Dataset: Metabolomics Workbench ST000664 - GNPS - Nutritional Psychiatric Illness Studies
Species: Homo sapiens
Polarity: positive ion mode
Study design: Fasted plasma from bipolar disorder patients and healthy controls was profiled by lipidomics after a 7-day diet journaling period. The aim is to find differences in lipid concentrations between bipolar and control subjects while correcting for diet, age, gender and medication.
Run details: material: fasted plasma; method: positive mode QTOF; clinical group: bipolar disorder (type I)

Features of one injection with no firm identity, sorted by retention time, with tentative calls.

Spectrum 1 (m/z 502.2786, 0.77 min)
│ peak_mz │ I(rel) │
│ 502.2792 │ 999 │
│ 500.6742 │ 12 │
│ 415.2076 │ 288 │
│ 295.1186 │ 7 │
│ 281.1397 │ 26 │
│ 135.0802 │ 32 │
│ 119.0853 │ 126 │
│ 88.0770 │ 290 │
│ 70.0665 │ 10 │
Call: Low-mass fragments fit 119.0853 C9H11+, 88.0770 C4H10NO+. Formula: undetermined. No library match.

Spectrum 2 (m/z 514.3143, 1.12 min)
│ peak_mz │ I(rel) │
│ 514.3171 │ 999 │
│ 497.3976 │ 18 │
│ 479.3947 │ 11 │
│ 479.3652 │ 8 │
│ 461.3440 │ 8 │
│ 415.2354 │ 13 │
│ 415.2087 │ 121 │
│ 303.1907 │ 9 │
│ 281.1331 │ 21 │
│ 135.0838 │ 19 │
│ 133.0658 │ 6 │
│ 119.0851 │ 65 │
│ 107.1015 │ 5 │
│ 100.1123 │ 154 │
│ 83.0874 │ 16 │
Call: Low-mass fragments fit 100.1123 C6H14N+. Tentative formulas, best first: C30H44NO6+ (score 0.41, explains 61%). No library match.

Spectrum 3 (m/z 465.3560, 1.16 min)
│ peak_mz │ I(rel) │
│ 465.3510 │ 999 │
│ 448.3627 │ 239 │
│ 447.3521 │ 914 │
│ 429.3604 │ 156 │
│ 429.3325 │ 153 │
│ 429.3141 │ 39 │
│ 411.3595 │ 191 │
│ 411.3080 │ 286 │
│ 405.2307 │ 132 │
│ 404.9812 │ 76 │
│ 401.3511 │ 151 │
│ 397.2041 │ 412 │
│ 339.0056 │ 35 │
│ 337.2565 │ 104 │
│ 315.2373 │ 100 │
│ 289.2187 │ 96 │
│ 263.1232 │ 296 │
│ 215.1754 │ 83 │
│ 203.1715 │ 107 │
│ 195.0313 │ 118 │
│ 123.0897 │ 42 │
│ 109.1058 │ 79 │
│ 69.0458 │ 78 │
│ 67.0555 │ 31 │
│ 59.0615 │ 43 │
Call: Ion formula probably C28H49O5+.

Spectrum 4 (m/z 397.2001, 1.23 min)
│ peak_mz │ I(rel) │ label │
│ 397.2014 │ 999 │ C24H29O5+ (precursor) │
│ 263.1283 │ 474 │ C15H19O4+ │
│ 217.1228 │ 36 │ C14H17O2+ │
│ 207.1020 │ 314 │ C12H15O3+ │
│ 199.1113 │ 87 │ C14H15O+ │
│ 175.1126 │ 13 │  │
│ 173.0970 │ 26 │ C12H13O+ │
│ 171.1171 │ 51 │ C13H15+ │
│ 161.0963 │ 25 │ C11H13O+ │
│ 157.1015 │ 45 │ C12H13+ │
│ 156.0930 │ 17 │  │
│ 149.0974 │ 53 │ C10H13O+ │
│ 145.1016 │ 42 │ C11H13+ │
│ 142.0768 │ 14 │  │
│ 135.0809 │ 405 │ C9H11O+ │
│ 133.1017 │ 25 │ C10H13+ │
│ 133.0657 │ 173 │ C9H9O+ │
│ 129.0564 │ 39 │  │
│ 119.0864 │ 400 │ C9H11+ │
│ 113.0609 │ 10 │  │
│ 111.0448 │ 30 │ C6H7O2+ │
│ 107.0868 │ 142 │ C8H11+ │
│ 105.0717 │ 21 │  │
│ 101.0247 │ 44 │  │
│ 95.0508 │ 25 │  │
│ 91.0556 │ 26 │  │
│ 83.0512 │ 28 │  │
│ 69.0359 │ 24 │  │
Call: Ion formula probably C24H29O5+.
Ranked candidates for C24H30O6 [M+H-H2O]+: Dimethyldibenzylidene sorbitol, Cc1ccc(C2OC3COC(c4ccc(C)c(C)c4)OC3C(C(O)CO)O2)cc1C: 0.10; Cc1cc(C)cc(C2OC3COC(c4cc(C)cc(C)c4)OC3C(C(O)CO)O2)c1: 0.03; none of these: 0.87

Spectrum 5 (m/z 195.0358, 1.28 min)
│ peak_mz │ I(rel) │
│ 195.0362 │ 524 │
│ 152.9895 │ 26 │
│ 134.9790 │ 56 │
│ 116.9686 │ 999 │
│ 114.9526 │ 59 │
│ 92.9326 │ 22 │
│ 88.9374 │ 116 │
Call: Likely inorganic or metal-containing ion.

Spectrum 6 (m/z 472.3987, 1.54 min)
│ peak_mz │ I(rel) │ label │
│ 472.3959 │ 999 │ C27H54NO5+ (precursor) │
│ 455.3811 │ 39 │  │
│ 455.3664 │ 95 │  │
│ 455.3043 │ 26 │  │
│ 437.3748 │ 25 │  │
│ 437.3580 │ 109 │  │
│ 427.3054 │ 70 │  │
│ 419.3578 │ 157 │  │
│ 401.3315 │ 123 │  │
│ 400.3389 │ 49 │  │
│ 391.3570 │ 231 │ C26H47O2+ (CH7NO3 lost) │
│ 373.3481 │ 71 │ C26H45O+ (CH9NO4 lost) │
│ 283.2575 │ 41 │  │
│ 281.2456 │ 31 │ C18H33O2+ │
│ 195.0311 │ 43 │  │
│ 149.1295 │ 15 │  │
│ 121.1040 │ 20 │  │
│ 119.0874 │ 50 │  │
│ 100.1125 │ 735 │ C6H14N+ │
│ 88.0741 │ 23 │  │
│ 85.0665 │ 17 │  │
│ 83.0881 │ 81 │  │
│ 55.0561 │ 18 │  │
Call: Ion formula probably C27H54NO5+.

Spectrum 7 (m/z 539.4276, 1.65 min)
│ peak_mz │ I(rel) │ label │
│ 539.4283 │ 422 │ C32H59O6+ (precursor) │
│ 522.4393 │ 74 │  │
│ 522.4134 │ 251 │  │
│ 521.4173 │ 999 │ C32H57O5+ (H2O lost) │
│ 504.4377 │ 31 │  │
│ 504.4134 │ 188 │  │
│ 504.3922 │ 78 │  │
│ 503.3997 │ 297 │  │
│ 486.4134 │ 41 │  │
│ 486.3899 │ 31 │  │
│ 485.3961 │ 92 │ C32H53O3+ (3 H2O lost) │
│ 468.3851 │ 45 │  │
│ 467.3705 │ 50 │ C28H51O5+ (C4H8O lost) │
│ 457.3991 │ 128 │  │
│ 405.2887 │ 37 │  │
│ 391.3590 │ 183 │ C26H47O2+ │
│ 382.2784 │ 36 │  │
│ 379.2926 │ 54 │  │
│ 379.2720 │ 36 │  │
│ 373.3370 │ 27 │  │
│ 373.3178 │ 27 │  │
│ 369.2836 │ 35 │  │
│ 363.3599 │ 35 │  │
│ 343.2562 │ 108 │  │
│ 299.2521 │ 32 │  │
│ 297.2328 │ 24 │  │
│ 225.1917 │ 21 │  │
│ 224.1794 │ 28 │  │
│ 223.1652 │ 55 │  │
│ 191.1913 │ 26 │  │
│ 157.0949 │ 29 │  │
Call: Ion formula probably C32H59O6+. A better scan would help confirm this.

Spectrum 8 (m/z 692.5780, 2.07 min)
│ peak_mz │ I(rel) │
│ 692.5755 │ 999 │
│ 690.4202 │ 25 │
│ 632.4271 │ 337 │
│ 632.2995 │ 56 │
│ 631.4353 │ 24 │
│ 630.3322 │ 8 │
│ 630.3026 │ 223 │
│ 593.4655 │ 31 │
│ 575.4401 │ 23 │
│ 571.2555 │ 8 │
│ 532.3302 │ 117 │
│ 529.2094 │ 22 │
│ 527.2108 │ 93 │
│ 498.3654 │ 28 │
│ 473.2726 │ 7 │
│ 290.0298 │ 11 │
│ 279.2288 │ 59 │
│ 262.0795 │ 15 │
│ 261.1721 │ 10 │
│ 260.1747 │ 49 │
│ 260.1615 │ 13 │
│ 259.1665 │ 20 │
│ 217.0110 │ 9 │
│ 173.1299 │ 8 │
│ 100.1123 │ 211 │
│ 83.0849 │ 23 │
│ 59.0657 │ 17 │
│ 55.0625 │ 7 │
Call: Low-mass fragments fit 100.1123 C6H14N+, 83.0849 C6H11+. Formula: undetermined. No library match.

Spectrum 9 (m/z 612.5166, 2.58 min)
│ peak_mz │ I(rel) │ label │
│ 612.5142 │ 220 │ C36H70NO6+ (precursor) │
│ 595.4904 │ 562 │ C36H67O6+ (NH3 lost) │
│ 577.4812 │ 999 │ C36H65O5+ (H2O + NH3 lost) │
│ 559.4706 │ 495 │ C36H63O4+ (2 H2O + NH3 lost) │
│ 541.4608 │ 57 │ C36H61O3+ (H9NO3 lost) │
│ 523.4521 │ 30 │  │
│ 477.3908 │ 22 │  │
│ 463.3776 │ 50 │  │
│ 447.3799 │ 28 │  │
│ 435.3436 │ 203 │  │
│ 421.3664 │ 36 │  │
│ 417.3369 │ 29 │  │
│ 405.3687 │ 164 │  │
│ 403.3602 │ 30 │  │
│ 399.3225 │ 24 │  │
│ 391.3542 │ 117 │ C26H47O2+ │
│ 375.3624 │ 36 │  │
│ 317.2692 │ 29 │  │
│ 315.2533 │ 269 │ C18H35O4+ │
│ 297.2419 │ 226 │ C18H33O3+ │
│ 281.2485 │ 38 │  │
│ 279.2323 │ 570 │ C18H31O2+ │
│ 277.2160 │ 25 │  │
│ 263.2366 │ 51 │ C18H31O+ │
│ 261.2228 │ 36 │  │
│ 245.2276 │ 36 │  │
│ 185.1179 │ 34 │  │
│ 171.1021 │ 22 │  │
Call: C36H70NO6+; most likely C36H66O6 as [M+NH4]+. No structure assigned.

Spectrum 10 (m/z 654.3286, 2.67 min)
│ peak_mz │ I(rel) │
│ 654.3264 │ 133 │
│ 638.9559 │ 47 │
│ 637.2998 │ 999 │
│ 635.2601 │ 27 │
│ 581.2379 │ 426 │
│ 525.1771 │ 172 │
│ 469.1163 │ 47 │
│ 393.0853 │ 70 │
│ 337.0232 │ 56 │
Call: Ion formula probably C33H54NO8P2+. A better scan would help confirm this.

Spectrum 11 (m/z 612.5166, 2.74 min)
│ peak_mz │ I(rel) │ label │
│ 612.5148 │ 191 │ C36H70NO6+ (precursor) │
│ 595.4901 │ 636 │ C36H67O6+ (NH3 lost) │
│ 577.4798 │ 999 │ C36H65O5+ (H2O + NH3 lost) │
│ 559.4686 │ 424 │ C36H63O4+ (2 H2O + NH3 lost) │
│ 541.4594 │ 56 │ C36H61O3+ (H9NO3 lost) │
│ 523.4428 │ 33 │  │
│ 477.3927 │ 61 │  │
│ 463.3745 │ 35 │  │
│ 447.3755 │ 47 │  │
│ 435.3468 │ 85 │  │
│ 429.3702 │ 41 │  │
│ 421.3692 │ 26 │  │
│ 405.3712 │ 175 │ C27H49O2+ │
│ 391.3540 │ 94 │  │
│ 375.3584 │ 29 │  │
│ 317.2668 │ 45 │ C18H37O4+ │
│ 315.2512 │ 220 │ C18H35O4+ │
│ 297.2409 │ 216 │ C18H33O3+ │
│ 281.2465 │ 52 │ C18H33O2+ │
│ 279.2316 │ 646 │ C18H31O2+ │
│ 277.2136 │ 24 │  │
│ 263.2360 │ 53 │ C18H31O+ │
│ 261.2207 │ 35 │  │
│ 245.2280 │ 32 │  │
│ 185.1175 │ 32 │  │
│ 173.1299 │ 21 │  │
│ 137.1333 │ 22 │  │
Call: C36H70NO6+; most likely C36H66O6 as [M+NH4]+. No structure assigned.

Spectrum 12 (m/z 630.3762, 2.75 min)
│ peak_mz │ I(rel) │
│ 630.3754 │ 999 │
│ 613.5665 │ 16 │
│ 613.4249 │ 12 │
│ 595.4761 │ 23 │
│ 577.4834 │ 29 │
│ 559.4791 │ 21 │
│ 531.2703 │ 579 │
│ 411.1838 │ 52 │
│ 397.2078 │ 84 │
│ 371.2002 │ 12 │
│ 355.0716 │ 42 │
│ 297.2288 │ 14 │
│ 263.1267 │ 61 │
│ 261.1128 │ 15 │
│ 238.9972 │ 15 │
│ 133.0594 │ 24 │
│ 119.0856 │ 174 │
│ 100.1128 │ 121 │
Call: Low-mass fragments fit 119.0856 C9H11+, 100.1128 C6H14N+. Tentative formulas, best first: C32H57NO9P+ (score 0.18, explains 69%). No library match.

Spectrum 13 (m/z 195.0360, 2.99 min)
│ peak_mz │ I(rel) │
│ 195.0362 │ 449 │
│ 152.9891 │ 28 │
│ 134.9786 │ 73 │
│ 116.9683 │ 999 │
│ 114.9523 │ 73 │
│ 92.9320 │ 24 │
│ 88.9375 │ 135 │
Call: Likely inorganic or metal-containing ion.

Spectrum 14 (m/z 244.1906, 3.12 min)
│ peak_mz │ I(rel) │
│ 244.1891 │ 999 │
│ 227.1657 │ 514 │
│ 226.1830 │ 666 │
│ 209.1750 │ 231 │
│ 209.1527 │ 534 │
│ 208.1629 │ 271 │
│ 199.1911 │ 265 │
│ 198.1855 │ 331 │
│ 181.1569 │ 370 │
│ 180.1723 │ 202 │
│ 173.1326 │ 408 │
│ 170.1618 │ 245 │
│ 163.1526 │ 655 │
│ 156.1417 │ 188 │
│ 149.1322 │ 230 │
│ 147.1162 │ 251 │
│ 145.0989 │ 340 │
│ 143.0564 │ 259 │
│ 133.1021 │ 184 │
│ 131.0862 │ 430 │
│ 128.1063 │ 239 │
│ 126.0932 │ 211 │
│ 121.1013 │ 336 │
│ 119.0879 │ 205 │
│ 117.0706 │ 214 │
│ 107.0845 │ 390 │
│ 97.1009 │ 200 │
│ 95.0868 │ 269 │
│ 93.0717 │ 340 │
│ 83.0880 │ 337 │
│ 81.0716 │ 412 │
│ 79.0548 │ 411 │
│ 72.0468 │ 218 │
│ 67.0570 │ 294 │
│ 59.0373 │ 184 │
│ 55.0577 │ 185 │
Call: Ion formula C13H26NO3+; adduct and structure open.

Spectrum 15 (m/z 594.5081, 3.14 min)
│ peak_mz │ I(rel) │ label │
│ 577.4747 │ 430 │  │
│ 559.4688 │ 999 │ C36H63O4+ (H2O + NH3 lost) │
│ 541.4581 │ 135 │ C36H61O3+ (2 H2O + NH3 lost) │
│ 523.4473 │ 72 │ C36H59O2+ (H9NO3 lost) │
│ 477.3904 │ 77 │ C30H53O4+ │
│ 459.3813 │ 20 │  │
│ 449.3636 │ 28 │  │
│ 435.3490 │ 26 │  │
│ 405.3734 │ 80 │ C27H49O2+ │
│ 391.3549 │ 43 │ C26H47O2+ │
│ 279.2317 │ 79 │ C18H31O2+ │
Call: C36H68NO5+; most likely C36H64O5 as [M+NH4]+. No structure assigned.

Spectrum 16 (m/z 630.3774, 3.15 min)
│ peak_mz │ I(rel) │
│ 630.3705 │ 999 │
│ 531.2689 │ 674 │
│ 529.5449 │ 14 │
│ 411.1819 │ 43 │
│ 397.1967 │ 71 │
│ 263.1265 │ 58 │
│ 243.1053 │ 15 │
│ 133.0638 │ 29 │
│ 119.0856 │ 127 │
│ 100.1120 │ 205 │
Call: Low-mass fragments fit 119.0856 C9H11+, 100.1120 C6H14N+. Formula: undetermined. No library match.
